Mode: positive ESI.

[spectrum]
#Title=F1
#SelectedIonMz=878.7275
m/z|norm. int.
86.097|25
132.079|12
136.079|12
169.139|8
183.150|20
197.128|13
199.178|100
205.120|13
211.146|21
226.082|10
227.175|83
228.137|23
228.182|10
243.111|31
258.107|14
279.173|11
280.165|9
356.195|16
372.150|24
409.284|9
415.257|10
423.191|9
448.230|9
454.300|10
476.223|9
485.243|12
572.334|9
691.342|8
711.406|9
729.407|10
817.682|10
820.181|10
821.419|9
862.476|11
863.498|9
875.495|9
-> Ion formula probably C56H96NO6+. A better scan would help confirm this. Much of the strong signal is not assigned to this ion. Retention time: 4.3 min.

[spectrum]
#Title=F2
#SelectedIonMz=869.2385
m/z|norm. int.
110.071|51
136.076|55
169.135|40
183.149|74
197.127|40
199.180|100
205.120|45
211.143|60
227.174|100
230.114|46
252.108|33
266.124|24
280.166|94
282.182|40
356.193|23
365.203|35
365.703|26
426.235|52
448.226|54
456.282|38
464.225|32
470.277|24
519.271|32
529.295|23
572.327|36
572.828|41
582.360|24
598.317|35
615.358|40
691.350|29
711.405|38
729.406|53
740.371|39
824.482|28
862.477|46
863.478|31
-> Low-mass fragments fit 169.135 C9H17N2O+, 136.076 C8H10NO+, 110.071 C5H8N3+. Retention time: 4.3 min.

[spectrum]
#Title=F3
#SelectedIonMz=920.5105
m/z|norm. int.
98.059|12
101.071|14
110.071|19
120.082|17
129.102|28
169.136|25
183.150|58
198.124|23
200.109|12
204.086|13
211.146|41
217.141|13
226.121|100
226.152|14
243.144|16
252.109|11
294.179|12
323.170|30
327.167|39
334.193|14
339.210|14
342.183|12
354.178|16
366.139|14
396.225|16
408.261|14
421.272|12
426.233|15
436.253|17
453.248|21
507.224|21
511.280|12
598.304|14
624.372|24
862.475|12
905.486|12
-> Ion formula probably C51H67N8O8+. What was isolated is the M+1 isotope of that ion. Confidence 0.71. Retention time: 5.0 min.

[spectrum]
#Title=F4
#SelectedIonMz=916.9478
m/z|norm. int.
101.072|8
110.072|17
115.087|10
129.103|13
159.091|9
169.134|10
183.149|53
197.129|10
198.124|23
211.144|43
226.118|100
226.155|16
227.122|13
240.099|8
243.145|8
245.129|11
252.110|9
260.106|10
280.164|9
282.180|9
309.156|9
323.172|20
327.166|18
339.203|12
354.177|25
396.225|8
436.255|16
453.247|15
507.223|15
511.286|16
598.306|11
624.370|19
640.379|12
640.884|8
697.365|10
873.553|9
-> Low-mass fragments fit 129.103 C6H13N2O+, 115.087 C5H11N2O+, 101.072 C4H9N2O+. Retention time: 5.1 min.

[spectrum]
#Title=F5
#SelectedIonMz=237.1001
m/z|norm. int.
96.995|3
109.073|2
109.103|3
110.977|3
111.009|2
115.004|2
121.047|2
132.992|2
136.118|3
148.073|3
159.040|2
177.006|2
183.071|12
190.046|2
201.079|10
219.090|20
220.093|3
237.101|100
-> Neutral losses: H2O to 219.090, 2 H2O to 201.079. Retention time: 5.1 min.

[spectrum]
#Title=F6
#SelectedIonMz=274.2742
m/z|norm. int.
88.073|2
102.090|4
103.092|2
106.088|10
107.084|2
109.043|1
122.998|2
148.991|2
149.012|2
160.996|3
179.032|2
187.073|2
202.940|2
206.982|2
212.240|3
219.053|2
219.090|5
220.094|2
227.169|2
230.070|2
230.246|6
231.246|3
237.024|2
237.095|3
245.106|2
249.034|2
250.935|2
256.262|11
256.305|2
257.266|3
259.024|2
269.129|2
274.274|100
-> Ion formula probably C16H36NO2+. Retention time: 5.3 min.

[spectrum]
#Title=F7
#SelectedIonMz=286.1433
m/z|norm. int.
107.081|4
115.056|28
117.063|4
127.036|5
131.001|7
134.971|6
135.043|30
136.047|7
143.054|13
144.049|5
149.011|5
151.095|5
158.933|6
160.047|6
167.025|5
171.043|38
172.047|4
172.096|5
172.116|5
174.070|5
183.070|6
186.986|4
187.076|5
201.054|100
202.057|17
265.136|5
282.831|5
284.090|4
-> Ion formula C17H20NO3+; adduct and structure open. Likely class: Benzodioxoles. A better scan would help confirm this. Confidence 0.98. Retention time: 5.5 min.
Peak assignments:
  m/z 135.043 C8H7O2+ (loss of C9H13NO)
  m/z 172.096 C8H14NO3+ (loss of C9H6)
  m/z 187.076 C12H11O2+ (loss of C5H9NO)
  m/z 201.054 C12H9O3+ (loss of C5H11N)

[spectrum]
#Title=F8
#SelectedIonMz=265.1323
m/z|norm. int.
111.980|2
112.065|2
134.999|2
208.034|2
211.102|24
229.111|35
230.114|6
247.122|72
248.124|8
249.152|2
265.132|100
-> Neutral losses: H2O to 247.122, 2 H2O to 229.111, 3 H2O to 211.102. Retention time: 6.1 min.

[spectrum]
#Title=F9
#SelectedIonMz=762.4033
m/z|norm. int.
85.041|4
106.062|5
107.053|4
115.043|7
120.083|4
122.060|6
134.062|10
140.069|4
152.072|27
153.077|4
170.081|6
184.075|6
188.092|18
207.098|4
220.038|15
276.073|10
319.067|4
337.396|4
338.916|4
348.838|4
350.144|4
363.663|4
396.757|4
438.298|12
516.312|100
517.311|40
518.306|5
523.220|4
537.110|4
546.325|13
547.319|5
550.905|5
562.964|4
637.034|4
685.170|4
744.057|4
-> Neutral losses: C12H20O10 to 438.298. Low-mass fragments fit 122.060 C7H8NO+. Retention time: 6.3 min.

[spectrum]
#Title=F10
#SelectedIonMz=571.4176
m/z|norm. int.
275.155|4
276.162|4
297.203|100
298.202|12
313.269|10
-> Ion formula C30H60NaO8+; adduct and structure open. A better scan would help confirm this. Confidence 0.96. Retention time: 6.4 min.
Peak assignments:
  m/z 297.203 C15H30NaO4+

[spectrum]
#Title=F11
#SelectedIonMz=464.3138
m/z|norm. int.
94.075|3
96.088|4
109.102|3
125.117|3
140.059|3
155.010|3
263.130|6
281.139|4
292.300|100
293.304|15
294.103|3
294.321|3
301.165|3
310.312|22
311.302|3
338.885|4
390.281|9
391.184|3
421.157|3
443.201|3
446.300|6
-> Tentatively the lipid LPE O-18:2 (C23H46NO6P, [M+H]+). A better scan would help confirm this. Confidence 0.61. Retention time: 6.8 min.
Peak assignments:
  m/z 292.300 C20H38N+ (loss of C3H9O6P)
  m/z 310.312 C20H40NO+ (loss of C3H7O5P)

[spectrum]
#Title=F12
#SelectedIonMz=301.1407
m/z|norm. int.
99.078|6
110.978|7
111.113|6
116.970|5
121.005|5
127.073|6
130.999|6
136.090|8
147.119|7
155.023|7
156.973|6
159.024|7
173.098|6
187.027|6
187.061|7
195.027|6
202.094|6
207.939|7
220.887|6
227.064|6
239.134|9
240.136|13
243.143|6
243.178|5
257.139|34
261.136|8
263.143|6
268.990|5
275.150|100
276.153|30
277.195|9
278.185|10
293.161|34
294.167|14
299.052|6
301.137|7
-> Ion formula C16H22NaO4+; adduct and structure open. Another ion of the same compound would help confirm this. Much of the strong signal is not assigned to this ion. Retention time: 6.9 min.

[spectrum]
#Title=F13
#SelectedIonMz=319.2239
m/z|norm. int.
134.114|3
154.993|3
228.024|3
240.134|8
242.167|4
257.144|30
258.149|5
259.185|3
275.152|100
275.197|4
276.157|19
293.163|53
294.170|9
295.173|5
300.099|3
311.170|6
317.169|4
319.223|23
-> Ion formula C18H32NaO3+; adduct and structure open. Another ion of the same compound would help confirm this. Much of the strong signal is not assigned to this ion. Retention time: 7.0 min.

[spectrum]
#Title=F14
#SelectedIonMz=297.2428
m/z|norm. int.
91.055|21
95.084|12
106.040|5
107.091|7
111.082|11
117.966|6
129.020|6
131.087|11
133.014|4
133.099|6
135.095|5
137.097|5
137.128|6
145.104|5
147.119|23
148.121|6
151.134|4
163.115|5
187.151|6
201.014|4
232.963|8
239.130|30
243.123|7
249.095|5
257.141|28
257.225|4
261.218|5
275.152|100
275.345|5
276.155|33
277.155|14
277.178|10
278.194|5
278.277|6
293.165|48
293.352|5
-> Ion formula probably C18H33O3+. Much of the strong signal is not assigned to this ion. Retention time: 7.0 min.

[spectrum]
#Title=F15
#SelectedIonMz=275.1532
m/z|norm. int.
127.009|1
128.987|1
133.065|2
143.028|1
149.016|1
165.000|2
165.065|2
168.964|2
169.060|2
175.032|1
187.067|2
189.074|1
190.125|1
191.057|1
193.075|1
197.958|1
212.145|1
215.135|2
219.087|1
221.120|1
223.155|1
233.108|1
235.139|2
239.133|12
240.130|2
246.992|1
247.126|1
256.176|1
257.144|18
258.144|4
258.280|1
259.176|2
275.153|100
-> Neutral losses: H2O to 257.144, 2 H2O to 239.133. Retention time: 7.0 min.

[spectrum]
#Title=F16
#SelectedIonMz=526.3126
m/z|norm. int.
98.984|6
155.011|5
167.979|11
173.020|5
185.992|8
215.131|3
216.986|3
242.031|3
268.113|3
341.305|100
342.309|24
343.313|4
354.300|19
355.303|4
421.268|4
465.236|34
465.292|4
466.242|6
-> Likely the lipid LPS 18:0 (C24H48NO9P, [M+H]+). Confidence 0.77. Retention time: 7.1 min.
Peak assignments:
  m/z 98.984 H4O4P+
  m/z 155.011 C3H8O5P+
  m/z 173.020 C3H10O6P+
  m/z 341.305 C21H41O3+ (loss of C3H8NO6P)
  m/z 354.300 C21H40NO3+ (loss of C3H9O6P)

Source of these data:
Source: Homo sapiens
MS platform: maXis
Sample: clinical group: healthy; extract: methanol-water (4:1); material: breast milk; method: positive ESI, C18 RP-UPLC, maXis Impact, 5 uL injection
